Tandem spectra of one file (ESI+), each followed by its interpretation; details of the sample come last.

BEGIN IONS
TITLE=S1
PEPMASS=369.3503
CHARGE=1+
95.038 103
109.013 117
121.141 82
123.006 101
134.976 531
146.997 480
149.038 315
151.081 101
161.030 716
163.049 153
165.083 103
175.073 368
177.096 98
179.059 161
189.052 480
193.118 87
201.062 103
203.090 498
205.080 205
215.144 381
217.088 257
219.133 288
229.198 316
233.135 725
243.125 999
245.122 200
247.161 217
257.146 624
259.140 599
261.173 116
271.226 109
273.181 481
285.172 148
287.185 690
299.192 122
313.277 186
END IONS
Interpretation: Ion formula C27H45+; adduct and structure open. A better scan would help confirm this. Much of the strong signal is not assigned to this ion. RT = 1720 s

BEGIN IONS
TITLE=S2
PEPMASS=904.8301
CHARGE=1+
577.540 187
603.625 525
604.883 41
605.536 999 C38H71NO4+•
631.547 192
887.762 135
END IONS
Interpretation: Ion formula probably C57H110NO6+. Confidence 0.85. RT = 1711 s

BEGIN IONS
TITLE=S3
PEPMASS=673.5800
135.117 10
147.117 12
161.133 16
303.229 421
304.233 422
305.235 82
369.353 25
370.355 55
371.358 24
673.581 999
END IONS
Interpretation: Ion formula probably C45H76NaO2+. What was isolated is the M+2 isotope of that ion. RT = 1706 s

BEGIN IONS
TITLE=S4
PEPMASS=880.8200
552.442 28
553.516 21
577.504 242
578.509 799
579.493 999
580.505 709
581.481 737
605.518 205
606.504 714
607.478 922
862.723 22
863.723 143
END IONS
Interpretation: Ion formula C55H108NO6+; adduct and structure open. What was isolated is the M+2 isotope of that ion. RT = 1713 s

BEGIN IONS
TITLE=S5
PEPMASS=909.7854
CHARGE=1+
599.471 150
603.507 68
605.550 125
606.533 30
625.522 574
626.587 98
627.529 999 C39H72NaO4+
628.492 139
631.514 21
653.510 187 C40H70NaO5+
654.508 31
END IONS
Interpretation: Ion formula probably C57H106NaO6+. RT = 1711 s

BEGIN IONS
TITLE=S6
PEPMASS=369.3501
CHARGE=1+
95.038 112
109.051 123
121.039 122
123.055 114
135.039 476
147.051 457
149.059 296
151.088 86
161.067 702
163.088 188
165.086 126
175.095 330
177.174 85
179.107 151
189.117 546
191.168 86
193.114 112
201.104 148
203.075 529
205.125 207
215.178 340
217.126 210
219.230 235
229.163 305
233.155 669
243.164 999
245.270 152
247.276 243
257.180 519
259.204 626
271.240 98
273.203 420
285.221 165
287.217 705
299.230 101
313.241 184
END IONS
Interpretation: Ion formula C27H45+; adduct and structure open. A better scan would help confirm this. Much of the strong signal is not assigned to this ion. RT = 1730 s

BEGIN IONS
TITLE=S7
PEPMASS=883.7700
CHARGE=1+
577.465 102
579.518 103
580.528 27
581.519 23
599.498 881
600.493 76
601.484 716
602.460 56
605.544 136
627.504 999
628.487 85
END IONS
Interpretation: Ion formula C55H104NaO6+; adduct and structure open. A better scan would help confirm this. RT = 1714 s

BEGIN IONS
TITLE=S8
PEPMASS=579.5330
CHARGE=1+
93.069 13
95.085 482 C7H11+
96.089 26
97.101 199 C7H13+
98.105 12
99.080 11
107.085 11
109.101 370 C8H13+
110.104 19
111.117 95 C8H15+
121.101 33 C9H13+
122.104 14
123.117 191 C9H15+
124.120 10
125.132 28 C9H17+
135.117 33 C10H15+
136.120 13
137.132 95 C10H17+
149.133 19 C11H17+
151.148 42 C11H19+
165.164 29 C12H21+
179.179 13
221.226 26 C16H29+
239.237 134 C16H31O+
240.239 10
247.243 16
248.245 10
249.258 20 C18H33+
265.253 22 C18H33O+
266.255 25
267.268 71 C18H35O+
579.534 999 C37H71O4+ (precursor)
END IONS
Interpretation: Ion formula probably C37H71O4+. RT = 1718 s

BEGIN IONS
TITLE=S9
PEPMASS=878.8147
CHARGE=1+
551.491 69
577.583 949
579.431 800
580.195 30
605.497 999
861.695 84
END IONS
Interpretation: Ion formula probably C55H108NO6+. Much of the strong signal is not assigned to this ion. RT = 1711 s

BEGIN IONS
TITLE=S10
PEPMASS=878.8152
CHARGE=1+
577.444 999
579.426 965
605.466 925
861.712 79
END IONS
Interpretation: Ion formula probably C55H108NO6+. Much of the strong signal is not assigned to this ion. RT = 1720 s

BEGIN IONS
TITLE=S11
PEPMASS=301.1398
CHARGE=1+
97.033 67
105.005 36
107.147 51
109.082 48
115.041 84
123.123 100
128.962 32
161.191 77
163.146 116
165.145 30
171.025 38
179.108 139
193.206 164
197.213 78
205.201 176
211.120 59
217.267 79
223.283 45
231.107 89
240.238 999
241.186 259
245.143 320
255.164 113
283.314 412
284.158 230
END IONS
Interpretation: Ion formula probably C16H22NaO4+. A better scan would help confirm this. RT = 1725 s

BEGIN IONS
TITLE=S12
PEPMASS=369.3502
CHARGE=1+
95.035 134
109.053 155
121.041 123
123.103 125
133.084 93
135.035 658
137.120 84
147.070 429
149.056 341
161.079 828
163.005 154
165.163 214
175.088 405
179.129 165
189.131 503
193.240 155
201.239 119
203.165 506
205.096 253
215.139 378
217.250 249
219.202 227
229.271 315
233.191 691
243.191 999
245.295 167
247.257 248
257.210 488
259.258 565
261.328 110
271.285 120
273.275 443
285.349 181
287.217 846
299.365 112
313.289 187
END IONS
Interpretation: Ion formula C27H45+; adduct and structure open. A better scan would help confirm this. Much of the strong signal is not assigned to this ion. RT = 1711 s

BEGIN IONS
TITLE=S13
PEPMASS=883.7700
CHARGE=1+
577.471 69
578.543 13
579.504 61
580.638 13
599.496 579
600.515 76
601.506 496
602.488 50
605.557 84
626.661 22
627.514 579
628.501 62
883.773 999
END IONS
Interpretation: Ion formula probably C55H104NaO6+. Another ion of the same compound would help confirm this. RT = 1723 s

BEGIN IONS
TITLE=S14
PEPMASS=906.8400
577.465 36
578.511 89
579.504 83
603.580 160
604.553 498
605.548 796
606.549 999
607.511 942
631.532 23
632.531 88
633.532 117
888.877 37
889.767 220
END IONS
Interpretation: Ion formula probably C57H110NO6+. What was isolated is the M+2 isotope of that ion. RT = 1713 s

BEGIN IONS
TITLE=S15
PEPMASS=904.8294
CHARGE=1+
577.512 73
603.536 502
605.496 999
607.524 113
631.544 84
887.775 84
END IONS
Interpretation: Ion formula C57H110NO6+; adduct and structure open. RT = 1731 s

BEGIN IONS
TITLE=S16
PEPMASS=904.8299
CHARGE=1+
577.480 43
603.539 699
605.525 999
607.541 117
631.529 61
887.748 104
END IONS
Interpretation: Ion formula probably C57H110NO6+. Much of the strong signal is not assigned to this ion. RT = 1720 s

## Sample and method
Acquired on: LTQ Velos ETD
Method: LC-MS/MS lipidomics positive mode
Run type: pooled QC
Title: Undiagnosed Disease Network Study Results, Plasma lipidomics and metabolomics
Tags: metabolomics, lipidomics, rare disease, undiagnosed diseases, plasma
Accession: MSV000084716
